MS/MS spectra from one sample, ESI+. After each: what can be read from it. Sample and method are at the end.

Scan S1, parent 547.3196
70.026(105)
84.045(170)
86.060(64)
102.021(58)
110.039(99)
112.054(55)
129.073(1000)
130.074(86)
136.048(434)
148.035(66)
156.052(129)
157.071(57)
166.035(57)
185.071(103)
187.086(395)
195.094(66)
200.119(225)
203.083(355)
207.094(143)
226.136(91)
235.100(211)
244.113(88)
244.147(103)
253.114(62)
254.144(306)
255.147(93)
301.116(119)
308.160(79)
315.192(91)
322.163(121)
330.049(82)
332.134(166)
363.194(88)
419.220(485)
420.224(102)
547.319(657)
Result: Low-mass fragments fit 86.060 C4H8NO+, 84.045 C4H6NO+. Often a marker: 84.045 (glutamate or glutamine fragment); isomers are possible. Formula: undetermined. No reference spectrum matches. It comes off at 0.3 min.

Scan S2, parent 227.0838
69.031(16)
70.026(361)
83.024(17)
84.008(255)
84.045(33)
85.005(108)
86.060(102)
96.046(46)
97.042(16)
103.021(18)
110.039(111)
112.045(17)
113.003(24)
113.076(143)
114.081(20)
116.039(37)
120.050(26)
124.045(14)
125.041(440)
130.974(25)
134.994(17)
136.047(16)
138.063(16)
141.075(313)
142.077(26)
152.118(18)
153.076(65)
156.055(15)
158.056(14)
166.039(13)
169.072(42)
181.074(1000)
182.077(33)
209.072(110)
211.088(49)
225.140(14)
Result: Losses from the precursor: H2O to 209.072. Low-mass fragments fit 153.076 C5H13O5+, 86.060 C4H8NO+, 84.008 C3H2NO2+. Formula: undetermined. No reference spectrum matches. It comes off at 0.6 min.

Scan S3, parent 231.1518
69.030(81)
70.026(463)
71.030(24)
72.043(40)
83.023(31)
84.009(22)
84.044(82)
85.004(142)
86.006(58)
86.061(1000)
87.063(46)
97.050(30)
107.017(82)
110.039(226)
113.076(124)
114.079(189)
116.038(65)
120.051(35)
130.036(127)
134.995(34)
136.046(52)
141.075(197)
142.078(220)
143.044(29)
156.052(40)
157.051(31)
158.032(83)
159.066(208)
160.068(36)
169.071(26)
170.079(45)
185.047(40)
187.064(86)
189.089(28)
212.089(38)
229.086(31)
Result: Low-mass fragments fit 86.061 C4H8NO+, 84.044 C4H6NO+. Formula: undetermined. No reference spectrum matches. It comes off at 0.6 min.

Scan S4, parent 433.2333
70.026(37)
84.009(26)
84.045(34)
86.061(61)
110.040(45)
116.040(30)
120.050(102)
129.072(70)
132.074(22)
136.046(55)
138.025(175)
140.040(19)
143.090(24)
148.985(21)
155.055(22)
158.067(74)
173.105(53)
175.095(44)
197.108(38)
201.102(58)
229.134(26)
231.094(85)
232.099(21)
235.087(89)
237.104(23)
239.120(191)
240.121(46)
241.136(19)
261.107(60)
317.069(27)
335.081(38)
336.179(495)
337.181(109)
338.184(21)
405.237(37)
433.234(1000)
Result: Low-mass fragments fit 84.045 C4H6NO+, 84.009 C3H2NO2+. Formula: undetermined. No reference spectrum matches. It comes off at 1.8 min.

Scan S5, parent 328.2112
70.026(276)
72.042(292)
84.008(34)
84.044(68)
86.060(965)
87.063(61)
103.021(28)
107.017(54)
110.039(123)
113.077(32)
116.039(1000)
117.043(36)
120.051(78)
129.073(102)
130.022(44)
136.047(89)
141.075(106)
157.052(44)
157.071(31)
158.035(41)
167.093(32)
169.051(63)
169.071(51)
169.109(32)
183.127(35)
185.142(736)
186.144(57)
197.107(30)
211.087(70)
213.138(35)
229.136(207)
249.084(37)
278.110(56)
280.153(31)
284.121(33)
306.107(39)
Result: Low-mass fragments fit 86.060 C4H8NO+, 84.044 C4H6NO+. Formula: undetermined. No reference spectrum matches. It comes off at 2.0 min.

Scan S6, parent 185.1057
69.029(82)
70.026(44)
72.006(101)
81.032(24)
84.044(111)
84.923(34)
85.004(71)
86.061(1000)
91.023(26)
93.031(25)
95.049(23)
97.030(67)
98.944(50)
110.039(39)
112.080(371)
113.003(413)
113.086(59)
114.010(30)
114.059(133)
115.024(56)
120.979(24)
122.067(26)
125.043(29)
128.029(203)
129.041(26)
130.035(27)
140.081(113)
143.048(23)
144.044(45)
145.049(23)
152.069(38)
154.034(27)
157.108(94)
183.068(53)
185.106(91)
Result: Formula: undetermined. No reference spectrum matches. It comes off at 2.1 min.

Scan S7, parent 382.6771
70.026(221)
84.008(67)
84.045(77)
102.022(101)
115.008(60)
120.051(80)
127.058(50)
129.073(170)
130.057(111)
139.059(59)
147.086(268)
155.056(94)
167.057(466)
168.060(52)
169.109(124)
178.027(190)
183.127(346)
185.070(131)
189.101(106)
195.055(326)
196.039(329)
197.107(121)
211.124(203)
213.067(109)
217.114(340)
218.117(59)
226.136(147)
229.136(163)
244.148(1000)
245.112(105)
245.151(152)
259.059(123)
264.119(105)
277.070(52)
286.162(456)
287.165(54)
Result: Low-mass fragments fit 84.045 C4H6NO+, 84.008 C3H2NO2+. Formula: undetermined. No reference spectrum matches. It comes off at 2.3 min.

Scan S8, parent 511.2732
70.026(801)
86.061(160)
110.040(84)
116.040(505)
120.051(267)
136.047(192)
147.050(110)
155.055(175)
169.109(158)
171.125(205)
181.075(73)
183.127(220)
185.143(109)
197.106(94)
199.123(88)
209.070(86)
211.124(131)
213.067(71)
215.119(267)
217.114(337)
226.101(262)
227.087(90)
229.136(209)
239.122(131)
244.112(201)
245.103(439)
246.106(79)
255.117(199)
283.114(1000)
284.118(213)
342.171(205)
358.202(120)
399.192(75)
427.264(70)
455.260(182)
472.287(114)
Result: Formula: undetermined. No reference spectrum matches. It comes off at 3.3 min.

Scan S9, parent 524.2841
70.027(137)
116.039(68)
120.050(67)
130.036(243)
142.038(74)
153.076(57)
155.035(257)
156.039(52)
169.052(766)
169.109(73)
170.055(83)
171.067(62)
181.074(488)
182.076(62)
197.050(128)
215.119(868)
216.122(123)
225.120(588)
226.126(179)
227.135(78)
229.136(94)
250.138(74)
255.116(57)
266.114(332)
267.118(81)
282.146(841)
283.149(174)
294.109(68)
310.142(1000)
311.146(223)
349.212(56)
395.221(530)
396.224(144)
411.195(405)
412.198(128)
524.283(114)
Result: Low-mass fragments fit 171.067 C9H7N4+, 153.076 C5H13O5+. Formula: undetermined. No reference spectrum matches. It comes off at 3.5 min.

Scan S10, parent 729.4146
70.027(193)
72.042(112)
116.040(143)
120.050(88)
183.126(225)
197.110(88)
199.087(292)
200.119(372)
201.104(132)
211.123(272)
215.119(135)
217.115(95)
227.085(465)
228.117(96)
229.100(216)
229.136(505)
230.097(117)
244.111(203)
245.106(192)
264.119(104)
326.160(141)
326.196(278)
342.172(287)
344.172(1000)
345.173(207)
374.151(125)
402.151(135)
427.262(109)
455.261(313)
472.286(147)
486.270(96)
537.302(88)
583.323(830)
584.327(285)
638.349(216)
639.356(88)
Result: Losses from the precursor: C3H9NO2 to 638.349. Formula: undetermined. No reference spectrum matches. It comes off at 3.8 min.

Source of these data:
Source: Staphylococcus sp.
MS platform: impact HD
Run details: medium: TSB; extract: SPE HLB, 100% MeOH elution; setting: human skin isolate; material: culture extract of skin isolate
Data set: Human Skin Microbiome Isolates
Tags: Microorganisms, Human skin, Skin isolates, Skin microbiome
